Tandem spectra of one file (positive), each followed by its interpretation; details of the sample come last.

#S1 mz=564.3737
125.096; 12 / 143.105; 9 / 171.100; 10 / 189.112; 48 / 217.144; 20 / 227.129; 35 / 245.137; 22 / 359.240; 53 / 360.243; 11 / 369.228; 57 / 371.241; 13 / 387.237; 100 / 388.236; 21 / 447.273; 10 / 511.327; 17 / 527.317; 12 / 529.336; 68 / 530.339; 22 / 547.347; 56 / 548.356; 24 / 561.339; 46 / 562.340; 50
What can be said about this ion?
Best ion formula, uncertain: C28H54NO10+. Retention time: 5.3 min.
Peak formulas, by exact mass: 125.096 C8H13O+ | 143.105 C8H15O2+ | 189.112 C9H17O4+ | 217.144 C11H21O4+ | 227.129 C12H19O4+ | 245.137 C12H21O5+ | 359.240 C19H35O6+ | 371.241 C20H35O6+ | 387.237 C20H35O7+ | 447.273 C26H39O6+ | 511.327 C28H47O8+ (loss of 2 H2O + NH3) | 529.336 C28H49O9+ (loss of H2O + NH3) | 547.347 C28H51O10+ (loss of NH3)

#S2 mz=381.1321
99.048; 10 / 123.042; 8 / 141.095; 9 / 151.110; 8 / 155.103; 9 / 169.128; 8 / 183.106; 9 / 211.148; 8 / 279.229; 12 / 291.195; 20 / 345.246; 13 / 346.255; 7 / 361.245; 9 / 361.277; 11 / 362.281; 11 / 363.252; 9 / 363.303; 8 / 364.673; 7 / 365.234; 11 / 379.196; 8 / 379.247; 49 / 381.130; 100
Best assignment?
Best ion formula, uncertain: C20H22NaO6+. This scan alone may not settle the call. Retention time: 5.7 min.

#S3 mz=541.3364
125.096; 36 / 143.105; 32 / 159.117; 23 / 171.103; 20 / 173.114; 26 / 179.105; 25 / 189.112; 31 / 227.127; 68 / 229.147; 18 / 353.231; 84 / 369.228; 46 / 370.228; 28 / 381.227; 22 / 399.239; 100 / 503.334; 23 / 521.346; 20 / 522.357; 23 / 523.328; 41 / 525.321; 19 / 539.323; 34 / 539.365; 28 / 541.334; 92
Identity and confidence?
Neutral losses: H2O to 523.328. Small ions: 159.117 C12H15+. Retention time: 5.8 min.

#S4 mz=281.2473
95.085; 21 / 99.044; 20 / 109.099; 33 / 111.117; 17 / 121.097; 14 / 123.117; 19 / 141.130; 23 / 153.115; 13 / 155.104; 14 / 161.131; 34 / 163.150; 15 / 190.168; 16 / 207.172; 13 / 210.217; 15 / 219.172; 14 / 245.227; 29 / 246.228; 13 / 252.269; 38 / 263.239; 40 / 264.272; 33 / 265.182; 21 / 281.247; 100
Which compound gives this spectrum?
Composition C18H33O2+; not identified further. Retention time: 5.7 min.

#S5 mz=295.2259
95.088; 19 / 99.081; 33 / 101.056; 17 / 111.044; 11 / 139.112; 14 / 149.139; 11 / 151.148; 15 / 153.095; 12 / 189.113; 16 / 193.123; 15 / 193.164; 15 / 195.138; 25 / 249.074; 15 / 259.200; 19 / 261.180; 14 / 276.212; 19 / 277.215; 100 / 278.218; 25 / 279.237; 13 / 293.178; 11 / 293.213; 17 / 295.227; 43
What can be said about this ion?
Composition C18H31O3+; not identified further. Retention time: 5.6 min.

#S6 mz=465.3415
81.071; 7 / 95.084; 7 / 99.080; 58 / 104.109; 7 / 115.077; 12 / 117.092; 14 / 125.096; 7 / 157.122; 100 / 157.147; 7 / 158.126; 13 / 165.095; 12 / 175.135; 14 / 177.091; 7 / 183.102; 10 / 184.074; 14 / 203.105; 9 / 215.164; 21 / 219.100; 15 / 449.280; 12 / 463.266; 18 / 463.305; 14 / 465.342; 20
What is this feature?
Best ion formula, uncertain: C24H49O8+. (p = 0.81). Retention time: 5.5 min.
Peak formulas, by exact mass: 95.084 C7H11+ | 99.080 C6H11O+ | 125.096 C8H13O+ | 157.122 C9H17O2+ | 177.091 C11H13O2+ | 183.102 C10H15O3+ | 184.074 C9H12O4+• | 203.105 C13H15O2+ | 215.164 C12H23O3+ | 219.100 C13H15O3+ | 465.342 precursor
Possible structures (probability): PPG (8), CC(O)COC(C)COC(C)COC(C)COC(C)COC(C)COC(C)COC(C)CO as [M+H-H2O]+: 0.30 | CCC(C)(C)C(=O)OCC(C)OCC(C)OCC(C)OCC(C)OCC(C)OCC(C)O as [M+H]+: 0.07 | other: 0.63

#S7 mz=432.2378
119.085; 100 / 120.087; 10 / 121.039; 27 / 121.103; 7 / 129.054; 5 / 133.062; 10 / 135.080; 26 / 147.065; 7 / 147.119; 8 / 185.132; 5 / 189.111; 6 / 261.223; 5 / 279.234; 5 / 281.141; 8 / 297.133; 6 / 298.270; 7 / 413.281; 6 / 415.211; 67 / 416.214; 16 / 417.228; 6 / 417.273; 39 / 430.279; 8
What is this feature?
Best ion formula, uncertain: C24H34NO6+. (p = 0.75). Retention time: 5.4 min.
Peak formulas, by exact mass: 119.085 C9H11+ | 129.054 C6H9O3+ | 135.080 C9H11O+ | 147.065 C6H11O4+ | 185.132 C14H17+ | 189.111 C9H17O4+ | 261.223 C18H29O+ | 279.234 C18H31O2+ | 297.133 C15H21O6+ | 415.211 C24H31O6+ (loss of NH3)

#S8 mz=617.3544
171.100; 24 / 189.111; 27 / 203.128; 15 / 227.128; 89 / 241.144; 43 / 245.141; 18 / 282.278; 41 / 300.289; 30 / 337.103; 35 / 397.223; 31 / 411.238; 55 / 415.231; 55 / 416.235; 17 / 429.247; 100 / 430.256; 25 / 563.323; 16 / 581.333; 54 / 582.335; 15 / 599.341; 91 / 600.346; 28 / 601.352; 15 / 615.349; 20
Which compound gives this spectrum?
Best ion formula, uncertain: C31H53O12+. Retention time: 5.7 min.
Peak formulas, by exact mass: 171.100 C9H15O3+ | 189.111 C9H17O4+ | 203.128 C10H19O4+ | 227.128 C12H19O4+ | 241.144 C13H21O4+ | 397.223 C21H33O7+ | 411.238 C22H35O7+ | 415.231 C21H35O8+ | 429.247 C22H37O8+ | 430.256 C22H38O8+• | 563.323 C31H47O9+ (loss of 3 H2O) | 581.333 C31H49O10+ (loss of 2 H2O) | 599.341 C31H51O11+ (loss of H2O)

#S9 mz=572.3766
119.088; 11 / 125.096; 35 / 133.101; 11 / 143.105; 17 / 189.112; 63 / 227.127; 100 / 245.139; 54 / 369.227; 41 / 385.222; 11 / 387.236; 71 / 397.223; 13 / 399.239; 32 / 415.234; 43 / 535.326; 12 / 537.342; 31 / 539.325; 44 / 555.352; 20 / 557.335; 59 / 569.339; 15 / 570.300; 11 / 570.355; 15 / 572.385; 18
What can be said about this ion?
Neutral losses: NH3 to 555.352, H2O + NH3 to 537.342. Small ions: 133.101 C10H13+. Tentative formulas, best first: C30H54NO9+ (score 0.43, explains 74%). Retention time: 5.5 min.

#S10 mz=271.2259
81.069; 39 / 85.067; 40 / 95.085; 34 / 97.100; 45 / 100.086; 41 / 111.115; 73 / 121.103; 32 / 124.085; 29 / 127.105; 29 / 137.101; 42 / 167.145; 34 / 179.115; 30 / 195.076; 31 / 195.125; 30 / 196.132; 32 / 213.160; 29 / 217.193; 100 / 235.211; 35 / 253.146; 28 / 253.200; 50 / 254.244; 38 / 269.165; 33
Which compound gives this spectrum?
Best ion formula, uncertain: C16H31O3+. Retention time: 5.7 min.

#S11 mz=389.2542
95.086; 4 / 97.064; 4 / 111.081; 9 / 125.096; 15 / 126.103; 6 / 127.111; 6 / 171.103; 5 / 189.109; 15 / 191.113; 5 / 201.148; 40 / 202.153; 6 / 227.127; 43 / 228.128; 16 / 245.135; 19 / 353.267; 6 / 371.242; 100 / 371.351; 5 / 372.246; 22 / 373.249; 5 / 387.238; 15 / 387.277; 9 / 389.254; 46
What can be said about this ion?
Best ion formula, uncertain: C20H37O7+. Retention time: 5.8 min.
Peak formulas, by exact mass: 95.086 C7H11+ | 97.064 C6H9O+ | 111.081 C7H11O+ | 125.096 C8H13O+ | 127.111 C8H15O+ | 201.148 C11H21O3+ | 227.127 C12H19O4+ | 371.242 C20H35O6+ (loss of H2O) | 389.254 precursor

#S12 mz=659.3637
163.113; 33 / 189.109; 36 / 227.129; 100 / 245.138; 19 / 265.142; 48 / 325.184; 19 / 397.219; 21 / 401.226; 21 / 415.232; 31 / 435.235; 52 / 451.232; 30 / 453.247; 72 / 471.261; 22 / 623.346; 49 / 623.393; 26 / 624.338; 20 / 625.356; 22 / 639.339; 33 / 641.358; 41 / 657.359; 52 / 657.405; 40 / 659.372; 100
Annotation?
Neutral losses: 2 H2O to 623.346. Retention time: 5.4 min.

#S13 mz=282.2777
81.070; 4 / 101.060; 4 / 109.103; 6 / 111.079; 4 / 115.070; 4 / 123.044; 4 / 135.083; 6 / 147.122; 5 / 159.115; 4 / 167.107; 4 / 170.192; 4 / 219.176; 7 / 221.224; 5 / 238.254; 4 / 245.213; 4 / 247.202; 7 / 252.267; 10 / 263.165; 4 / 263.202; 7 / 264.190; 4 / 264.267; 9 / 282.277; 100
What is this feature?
Best ion formula, uncertain: C18H36NO+. Retention time: 5.7 min.

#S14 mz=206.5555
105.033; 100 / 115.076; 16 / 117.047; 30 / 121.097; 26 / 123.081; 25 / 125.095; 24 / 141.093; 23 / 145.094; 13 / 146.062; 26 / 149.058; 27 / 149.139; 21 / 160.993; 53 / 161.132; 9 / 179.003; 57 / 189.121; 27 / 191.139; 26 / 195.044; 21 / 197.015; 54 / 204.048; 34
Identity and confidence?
Unassigned. Retention time: 5.7 min.

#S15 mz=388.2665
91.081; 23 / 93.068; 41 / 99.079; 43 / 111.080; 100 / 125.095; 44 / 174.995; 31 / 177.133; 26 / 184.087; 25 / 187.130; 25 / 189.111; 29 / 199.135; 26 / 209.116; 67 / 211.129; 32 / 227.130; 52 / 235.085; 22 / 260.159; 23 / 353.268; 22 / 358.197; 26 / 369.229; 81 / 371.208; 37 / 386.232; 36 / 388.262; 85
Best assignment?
Best ion formula, uncertain: C18H39NNaO6+. This ion alone may not settle the call. Retention time: 5.5 min.

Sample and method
Species named by the depositors: Homo sapiens
Mass spectrometer: maXis
Preparation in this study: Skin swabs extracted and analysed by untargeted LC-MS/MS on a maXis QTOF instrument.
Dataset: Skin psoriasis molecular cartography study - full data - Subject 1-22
Tags: Skin, Psoriasis
